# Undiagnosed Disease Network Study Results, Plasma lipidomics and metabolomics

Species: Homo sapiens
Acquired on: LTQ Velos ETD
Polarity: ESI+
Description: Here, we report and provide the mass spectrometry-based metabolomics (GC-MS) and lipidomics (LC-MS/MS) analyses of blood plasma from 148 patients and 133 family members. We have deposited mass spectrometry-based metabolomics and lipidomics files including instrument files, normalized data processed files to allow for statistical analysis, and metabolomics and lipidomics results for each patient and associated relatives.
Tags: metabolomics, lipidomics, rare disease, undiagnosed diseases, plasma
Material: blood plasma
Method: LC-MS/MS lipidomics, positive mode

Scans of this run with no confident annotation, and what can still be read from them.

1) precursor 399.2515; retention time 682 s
- 98.984 | 9 H4O4P+,
- 101.096 | 14 C6H13O+ from *CCOCCCC,
- 123.042 | 8,
- 125.000 | 6 C2H6O4P+,
- 137.057 | 3,
- 143.011 | 22 C2H8O5P+,
- 181.084 | 4,
- 183.063 | 5,
- 199.073 | 100 C6H16O5P+,
- 209.079 | 3,
- 243.100 | 4 C8H20O6P+,
- 267.121 | 10,
- 299.163 | 20 C12H28O6P+ from *OP(=O)(OCCOCCCC)OCCOCCCC,
- 381.315 | 3
Likely Tri(butoxyethyl)phosphate, CCCCOCCOP(=O)(OCCOCCCC)OCCOCCCC (C18H39O7P, [M+H]+). Likely class: Organic phosphoric acids and derivatives.
Ranked candidates for C18H39O7P [M+H]+: Tri(butoxyethyl)phosphate, CCCCOCCOP(=O)(OCCOCCCC)OCCOCCCC: 0.89 | not listed: 0.11

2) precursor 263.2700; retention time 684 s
- 104.992 | 5,
- 132.139 | 100 C7H18NO+,
- 245.118 | 3,
- 245.154 | 6
Best ion formula, uncertain: C14H35N2O2+.

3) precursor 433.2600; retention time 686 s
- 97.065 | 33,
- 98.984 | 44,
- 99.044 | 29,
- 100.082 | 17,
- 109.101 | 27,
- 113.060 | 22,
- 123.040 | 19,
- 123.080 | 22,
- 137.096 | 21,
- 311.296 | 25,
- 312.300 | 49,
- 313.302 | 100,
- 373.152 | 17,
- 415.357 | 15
Small ions: 137.096 C9H13O+, 113.060 C6H9O2+, 109.101 C8H13+, 97.065 C6H9O+.

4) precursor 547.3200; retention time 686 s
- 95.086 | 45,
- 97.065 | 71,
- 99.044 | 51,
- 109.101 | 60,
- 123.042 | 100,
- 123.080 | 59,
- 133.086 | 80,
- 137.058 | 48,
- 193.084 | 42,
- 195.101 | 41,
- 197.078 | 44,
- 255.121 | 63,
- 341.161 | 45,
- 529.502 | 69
Small ions: 133.086 C6H13O3+, 109.101 C8H13+, 99.044 C5H7O2+, 97.065 C6H9O+, 95.086 C7H11+.

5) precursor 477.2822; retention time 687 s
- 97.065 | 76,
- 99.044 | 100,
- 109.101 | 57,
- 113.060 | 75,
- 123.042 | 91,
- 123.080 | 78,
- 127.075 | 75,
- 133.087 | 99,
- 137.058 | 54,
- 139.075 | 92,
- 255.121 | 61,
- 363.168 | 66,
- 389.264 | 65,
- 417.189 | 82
Small ions: 133.087 C6H13O3+, 123.080 C8H11O+, 113.060 C6H9O2+, 109.101 C8H13+, 97.065 C6H9O+.

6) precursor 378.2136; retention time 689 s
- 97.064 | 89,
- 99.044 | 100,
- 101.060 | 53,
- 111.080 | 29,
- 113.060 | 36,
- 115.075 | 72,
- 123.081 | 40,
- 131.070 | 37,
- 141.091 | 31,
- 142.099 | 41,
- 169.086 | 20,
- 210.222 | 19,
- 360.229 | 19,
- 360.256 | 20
Candidate ion formulas, none certain: C17H32NO8+, score 0.37. Small ions: 141.091 C8H13O2+, 131.070 C6H11O3+, 123.081 C8H11O+, 113.060 C6H9O2+, 101.060 C5H9O2+, 99.044 C5H7O2+.

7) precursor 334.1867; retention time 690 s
- 91.054 | 19 C7H7+,
- 95.085 | 22 C7H11+,
- 97.065 | 72 C6H9O+,
- 99.044 | 76 C5H7O2+,
- 101.060 | 34 C5H9O2+,
- 113.060 | 51 C6H9O2+,
- 115.076 | 39 C6H11O2+,
- 123.081 | 38 C8H11O+,
- 131.070 | 43 C6H11O3+,
- 141.091 | 18 C8H13O2+,
- 157.086 | 23 C8H13O3+,
- 169.086 | 51 C9H13O3+,
- 215.128 | 100 C11H19O4+,
- 316.191 | 24
Ion C15H28NO7+, likely [M+NH4]+ of C15H24O7; structure open. This scan alone may not settle the call.

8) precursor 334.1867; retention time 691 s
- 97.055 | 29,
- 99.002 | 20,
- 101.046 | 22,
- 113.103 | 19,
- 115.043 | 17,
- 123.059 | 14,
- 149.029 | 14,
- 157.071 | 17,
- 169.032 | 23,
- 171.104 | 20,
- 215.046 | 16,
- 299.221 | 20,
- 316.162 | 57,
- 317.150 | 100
Best ion formula, uncertain: C15H28NO7+. This scan alone may not settle the call.

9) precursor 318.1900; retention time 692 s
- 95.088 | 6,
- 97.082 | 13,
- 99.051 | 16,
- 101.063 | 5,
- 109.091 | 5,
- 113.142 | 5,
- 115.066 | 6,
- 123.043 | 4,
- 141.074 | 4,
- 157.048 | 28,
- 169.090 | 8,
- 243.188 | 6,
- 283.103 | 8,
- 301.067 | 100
The ion is C15H28NO6+. This scan alone may not settle the call. Some main peaks are unassigned, so the spectrum may be mixed.

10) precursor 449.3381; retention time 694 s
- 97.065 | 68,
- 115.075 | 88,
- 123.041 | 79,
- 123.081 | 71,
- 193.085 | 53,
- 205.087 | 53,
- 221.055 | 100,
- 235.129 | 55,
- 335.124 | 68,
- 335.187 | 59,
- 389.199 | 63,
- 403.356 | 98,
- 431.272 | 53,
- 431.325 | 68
Best ion formula, uncertain: C26H45N2O4+. This scan alone may not settle the call.

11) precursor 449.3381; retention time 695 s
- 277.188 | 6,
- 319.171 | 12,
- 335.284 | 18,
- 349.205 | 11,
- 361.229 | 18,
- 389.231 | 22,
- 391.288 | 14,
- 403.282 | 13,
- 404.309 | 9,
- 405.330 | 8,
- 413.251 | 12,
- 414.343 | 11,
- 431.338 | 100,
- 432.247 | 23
Best ion formula, uncertain: C26H45N2O4+. This scan alone may not settle the call.

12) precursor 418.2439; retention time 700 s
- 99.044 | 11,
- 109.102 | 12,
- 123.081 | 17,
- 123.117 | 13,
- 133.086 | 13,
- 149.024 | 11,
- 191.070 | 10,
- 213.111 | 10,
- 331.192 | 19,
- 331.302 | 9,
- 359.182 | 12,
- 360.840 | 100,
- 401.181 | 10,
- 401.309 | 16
Small ions: 133.086 C6H13O3+, 123.117 C9H15+, 123.081 C8H11O+, 109.102 C8H13+, 99.044 C5H7O2+.

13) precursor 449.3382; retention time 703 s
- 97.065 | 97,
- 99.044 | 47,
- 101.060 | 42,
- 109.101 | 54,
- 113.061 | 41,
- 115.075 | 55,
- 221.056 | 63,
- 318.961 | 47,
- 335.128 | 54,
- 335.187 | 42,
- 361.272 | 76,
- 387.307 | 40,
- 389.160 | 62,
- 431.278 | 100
Best ion formula, uncertain: C26H45N2O4+. This scan alone may not settle the call.

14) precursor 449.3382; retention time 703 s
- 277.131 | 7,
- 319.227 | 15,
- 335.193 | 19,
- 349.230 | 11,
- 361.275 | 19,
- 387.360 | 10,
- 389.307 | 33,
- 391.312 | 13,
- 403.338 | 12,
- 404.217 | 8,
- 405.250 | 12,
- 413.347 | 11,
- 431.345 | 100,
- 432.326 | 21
Best ion formula, uncertain: C26H45N2O4+. This scan alone may not settle the call.

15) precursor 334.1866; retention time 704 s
- 97.065 | 77 C6H9O+,
- 99.044 | 56 C5H7O2+,
- 101.059 | 63 C5H9O2+,
- 109.101 | 33 C8H13+,
- 113.059 | 47 C6H9O2+,
- 115.076 | 79 C6H11O2+,
- 123.080 | 30 C8H11O+,
- 125.060 | 27 C7H9O2+,
- 131.070 | 57 C6H11O3+,
- 157.085 | 27 C8H13O3+,
- 163.038 | 19,
- 169.085 | 48 C9H13O3+,
- 215.128 | 100 C11H19O4+,
- 316.232 | 18
Best ion formula, uncertain: C15H28NO7+. The call may need more than this one scan.
